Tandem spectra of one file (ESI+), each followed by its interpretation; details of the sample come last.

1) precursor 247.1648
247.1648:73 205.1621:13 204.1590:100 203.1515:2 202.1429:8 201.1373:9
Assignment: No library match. Formula candidates: C11H23N2O4+, score 0.34. Neutral losses: HNCO to 204.1590. tR 7.8 min.

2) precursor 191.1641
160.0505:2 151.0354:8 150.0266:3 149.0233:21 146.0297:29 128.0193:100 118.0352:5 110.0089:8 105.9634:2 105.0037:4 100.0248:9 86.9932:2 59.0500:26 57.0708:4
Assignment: Tentative composition C10H23O3+. The call may need more than this one scan. Some main peaks are unassigned, so the spectrum may be mixed. tR 7.8 min.

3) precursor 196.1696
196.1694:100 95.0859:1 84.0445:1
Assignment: The ion is C12H22NO+. tR 7.9 min.
Annotated peaks: m/z 84.0445 C4H6NO+; m/z 95.0859 C7H11+; m/z 196.1694 C12H22NO+ precursor

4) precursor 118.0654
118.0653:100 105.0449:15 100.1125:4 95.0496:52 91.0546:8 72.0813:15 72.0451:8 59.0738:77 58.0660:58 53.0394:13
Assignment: Tentative composition C8H8N+. The call may need more than this one scan. tR 7.9 min.

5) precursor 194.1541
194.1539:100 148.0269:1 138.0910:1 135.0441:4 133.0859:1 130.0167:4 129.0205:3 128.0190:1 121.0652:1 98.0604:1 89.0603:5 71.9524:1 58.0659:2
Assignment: Tentative composition C12H20NO+. The call may need more than this one scan. tR 7.9 min.

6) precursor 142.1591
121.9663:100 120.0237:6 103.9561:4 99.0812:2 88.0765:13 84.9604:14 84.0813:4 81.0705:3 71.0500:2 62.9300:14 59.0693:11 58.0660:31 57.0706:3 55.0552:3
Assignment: Tentative composition C9H20N+. The call may need more than this one scan. Some main peaks are unassigned, so the spectrum may be mixed. tR 7.9 min.

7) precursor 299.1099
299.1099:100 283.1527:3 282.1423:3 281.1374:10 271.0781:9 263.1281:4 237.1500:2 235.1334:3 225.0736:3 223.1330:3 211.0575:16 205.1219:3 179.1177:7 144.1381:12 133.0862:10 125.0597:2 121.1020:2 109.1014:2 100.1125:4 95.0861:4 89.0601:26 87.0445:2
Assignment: [M+Na]+ of C12H20O7; a weak lead is Triethyl citrate, CCOC(=O)CC(O)(CC(=O)OCC)C(=O)OCC or something close to it. tR 8.0 min.
Annotated peaks: m/z 87.0445 C4H7O2+; m/z 89.0601 C4H9O2+; m/z 95.0861 C7H11+; m/z 109.1014 C8H13+; m/z 121.1020 C9H13+; m/z 125.0597 C7H9O2+; m/z 133.0862 C6H13O3+; m/z 211.0575 C8H12NaO5+ loss of C4H8O2; m/z 225.0736 C9H14NaO5+ loss of C3H6O2; m/z 271.0781 C10H16NaO7+ loss of C2H4; m/z 299.1099 C12H20NaO7+ precursor
Candidates for C12H20O7 [M+Na]+, with the chance of each: Triethyl citrate, CCOC(=O)CC(O)(CC(=O)OCC)C(=O)OCC: 24%; something else: 76%

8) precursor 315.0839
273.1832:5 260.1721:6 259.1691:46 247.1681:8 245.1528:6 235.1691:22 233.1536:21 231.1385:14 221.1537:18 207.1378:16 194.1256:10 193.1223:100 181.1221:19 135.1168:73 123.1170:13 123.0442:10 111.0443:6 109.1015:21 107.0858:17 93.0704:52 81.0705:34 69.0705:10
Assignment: Tentative composition C12H20KO7+. This ion alone may not settle the call. tR 8.0 min.

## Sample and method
Organism listed for the study: Water
Material: drinking water passive sampler extract
Method: in-house method, reversed-phase LC-HRMS
Keywords: Network
